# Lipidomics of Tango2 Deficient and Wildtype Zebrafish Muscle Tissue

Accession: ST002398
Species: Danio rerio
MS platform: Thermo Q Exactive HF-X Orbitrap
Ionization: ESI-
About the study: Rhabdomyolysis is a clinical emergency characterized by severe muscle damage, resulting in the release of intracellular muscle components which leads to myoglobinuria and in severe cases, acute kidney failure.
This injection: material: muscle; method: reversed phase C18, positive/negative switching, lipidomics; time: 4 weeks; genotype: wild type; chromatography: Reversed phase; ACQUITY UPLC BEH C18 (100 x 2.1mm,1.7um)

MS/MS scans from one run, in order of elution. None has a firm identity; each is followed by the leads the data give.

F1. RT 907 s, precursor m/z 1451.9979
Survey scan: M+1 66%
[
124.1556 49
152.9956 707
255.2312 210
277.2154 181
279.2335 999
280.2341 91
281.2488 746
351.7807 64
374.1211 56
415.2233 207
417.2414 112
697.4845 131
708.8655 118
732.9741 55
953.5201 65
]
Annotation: Best ion formula, uncertain: C81H145O17P2-. Class: Glycerophospholipids. Confidence 0.73.
Peaks:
- 152.9956 = C3H6O5P-
- 279.2335 = C18H31O2-
- 281.2488 = C18H33O2-
- 953.5201 = C46H83O16P2-

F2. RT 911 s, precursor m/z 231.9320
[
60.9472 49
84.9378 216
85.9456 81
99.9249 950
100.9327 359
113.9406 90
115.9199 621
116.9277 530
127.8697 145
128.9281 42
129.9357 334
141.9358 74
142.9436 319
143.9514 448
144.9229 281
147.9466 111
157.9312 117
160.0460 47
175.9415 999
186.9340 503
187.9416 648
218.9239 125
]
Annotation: Reads as inorganic or metal-containing ion. Confidence 0.80.

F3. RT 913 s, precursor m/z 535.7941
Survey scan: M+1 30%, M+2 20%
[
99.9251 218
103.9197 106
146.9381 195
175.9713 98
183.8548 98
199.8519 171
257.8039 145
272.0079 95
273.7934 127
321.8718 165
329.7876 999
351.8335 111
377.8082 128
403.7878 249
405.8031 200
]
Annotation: Reads as inorganic or metal-containing ion. Confidence 0.80.

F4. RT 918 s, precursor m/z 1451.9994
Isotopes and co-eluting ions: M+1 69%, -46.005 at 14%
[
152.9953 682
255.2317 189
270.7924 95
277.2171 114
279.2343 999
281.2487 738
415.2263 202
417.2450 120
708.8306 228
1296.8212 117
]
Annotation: Best ion formula, uncertain: C81H145O17P2-.

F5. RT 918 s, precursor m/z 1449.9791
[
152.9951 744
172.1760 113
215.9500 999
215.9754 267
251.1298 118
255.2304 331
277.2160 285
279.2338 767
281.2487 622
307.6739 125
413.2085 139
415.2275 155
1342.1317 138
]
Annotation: Ion C81H143O17P2-, likely [M-H]- of C81H144O17P2; structure open.

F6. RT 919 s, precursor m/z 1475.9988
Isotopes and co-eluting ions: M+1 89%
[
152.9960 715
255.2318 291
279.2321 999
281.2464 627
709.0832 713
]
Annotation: Best ion formula, uncertain: C83H145O17P2-.

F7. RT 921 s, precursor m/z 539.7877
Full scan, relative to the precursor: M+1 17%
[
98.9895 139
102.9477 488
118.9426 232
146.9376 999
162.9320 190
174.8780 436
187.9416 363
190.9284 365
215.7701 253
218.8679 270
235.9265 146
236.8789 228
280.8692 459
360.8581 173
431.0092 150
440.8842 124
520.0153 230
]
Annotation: Reads as inorganic or metal-containing ion. Confidence 0.80.

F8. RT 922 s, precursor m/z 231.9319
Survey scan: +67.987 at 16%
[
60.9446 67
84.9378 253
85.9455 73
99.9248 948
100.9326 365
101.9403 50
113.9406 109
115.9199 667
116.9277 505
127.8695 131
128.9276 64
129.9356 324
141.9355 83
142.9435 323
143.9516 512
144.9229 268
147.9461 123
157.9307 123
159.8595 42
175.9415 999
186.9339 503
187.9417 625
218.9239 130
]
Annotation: Reads as inorganic or metal-containing ion. Confidence 0.80.

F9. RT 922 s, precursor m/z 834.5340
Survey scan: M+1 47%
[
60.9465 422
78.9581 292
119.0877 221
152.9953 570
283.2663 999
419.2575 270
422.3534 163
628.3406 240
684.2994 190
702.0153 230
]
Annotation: Ion C46H77NO10P-, likely [M-H]- of C46H78NO10P; structure open. Class: Glycerophospholipids. Confidence 0.78.
Peaks:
- 119.0877 = C9H11-
- 283.2663 = C18H35O2-
- 419.2575 = C21H40O6P-
- 628.3406 = C32H53O10P-•

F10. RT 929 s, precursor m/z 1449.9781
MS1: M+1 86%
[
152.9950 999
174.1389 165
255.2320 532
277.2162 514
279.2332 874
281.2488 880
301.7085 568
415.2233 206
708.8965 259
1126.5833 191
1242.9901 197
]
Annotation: Ion C81H143O17P2-, likely [M-H]- of C81H144O17P2; structure open.

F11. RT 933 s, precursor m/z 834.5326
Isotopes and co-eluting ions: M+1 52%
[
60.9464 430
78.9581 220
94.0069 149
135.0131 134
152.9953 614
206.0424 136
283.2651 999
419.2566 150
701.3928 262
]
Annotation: Ion C46H77NO10P-, likely [M-H]- of C46H78NO10P; structure open.

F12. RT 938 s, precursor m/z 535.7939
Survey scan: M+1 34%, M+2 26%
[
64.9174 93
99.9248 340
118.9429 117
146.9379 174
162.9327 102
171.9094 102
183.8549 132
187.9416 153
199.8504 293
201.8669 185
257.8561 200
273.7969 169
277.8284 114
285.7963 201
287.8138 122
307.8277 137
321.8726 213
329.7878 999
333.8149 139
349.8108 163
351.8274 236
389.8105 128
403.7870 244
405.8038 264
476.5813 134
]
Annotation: Reads as inorganic or metal-containing ion. Confidence 0.80.

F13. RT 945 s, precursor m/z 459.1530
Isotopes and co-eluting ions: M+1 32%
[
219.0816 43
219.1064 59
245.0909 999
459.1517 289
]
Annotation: Candidate ion formulas, none certain: C21H23N4O8-, score 0.41. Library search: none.

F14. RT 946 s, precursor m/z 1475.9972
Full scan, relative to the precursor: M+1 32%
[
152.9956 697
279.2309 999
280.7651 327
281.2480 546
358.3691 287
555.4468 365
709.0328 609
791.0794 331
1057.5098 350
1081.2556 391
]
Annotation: Best ion formula, uncertain: C83H145O17P2-. Much of the strong signal is not assigned to this ion.

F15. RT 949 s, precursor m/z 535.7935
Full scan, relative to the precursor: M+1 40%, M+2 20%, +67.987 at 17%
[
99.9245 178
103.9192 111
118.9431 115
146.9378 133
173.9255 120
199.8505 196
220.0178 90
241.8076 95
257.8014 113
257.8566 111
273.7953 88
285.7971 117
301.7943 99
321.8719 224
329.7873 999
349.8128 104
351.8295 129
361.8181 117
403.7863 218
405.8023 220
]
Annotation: Reads as inorganic or metal-containing ion. Confidence 0.80.

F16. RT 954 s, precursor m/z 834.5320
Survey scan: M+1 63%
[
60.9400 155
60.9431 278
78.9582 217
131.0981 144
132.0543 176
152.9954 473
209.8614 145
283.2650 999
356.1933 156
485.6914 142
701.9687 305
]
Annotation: Ion C46H77NO10P-, likely [M-H]- of C46H78NO10P; structure open.

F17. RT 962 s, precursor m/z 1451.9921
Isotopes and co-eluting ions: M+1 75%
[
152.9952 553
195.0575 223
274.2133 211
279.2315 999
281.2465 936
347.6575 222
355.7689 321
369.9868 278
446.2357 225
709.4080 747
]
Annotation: Best ion formula, uncertain: C81H145O17P2-. This scan alone may not settle the call.

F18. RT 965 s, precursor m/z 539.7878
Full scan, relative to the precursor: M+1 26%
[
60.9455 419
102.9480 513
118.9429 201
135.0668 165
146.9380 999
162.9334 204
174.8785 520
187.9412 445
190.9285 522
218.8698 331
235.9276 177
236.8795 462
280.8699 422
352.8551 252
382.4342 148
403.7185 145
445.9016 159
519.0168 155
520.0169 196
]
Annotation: Reads as inorganic or metal-containing ion. Confidence 0.80.

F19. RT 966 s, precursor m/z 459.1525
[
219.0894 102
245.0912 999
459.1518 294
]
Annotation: Candidate ion formulas, none certain: C21H23N4O8-, score 0.48. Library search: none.
